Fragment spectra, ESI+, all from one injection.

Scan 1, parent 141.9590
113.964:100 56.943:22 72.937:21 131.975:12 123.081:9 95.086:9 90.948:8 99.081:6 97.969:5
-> Reads as iron adduct ion (FeC3H4NO2+). (p = 0.97). tR 1.7 min.

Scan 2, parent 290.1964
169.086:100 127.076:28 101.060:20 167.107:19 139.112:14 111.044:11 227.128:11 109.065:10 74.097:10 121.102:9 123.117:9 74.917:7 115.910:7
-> Best ion formula, uncertain: C14H28NO5+. Much of the strong signal is not assigned to this ion. tR 1.7 min.

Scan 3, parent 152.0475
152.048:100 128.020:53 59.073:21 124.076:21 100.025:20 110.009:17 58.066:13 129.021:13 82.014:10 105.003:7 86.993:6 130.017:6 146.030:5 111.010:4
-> Best ion formula, uncertain: C6H11KNO+. Another ion of the same compound would help confirm this. tR 1.5 min.

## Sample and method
MS platform: Q Exactive
Run type: blank
Method: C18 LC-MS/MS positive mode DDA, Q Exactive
Study: phase 3 300 human teeth samples
Accession: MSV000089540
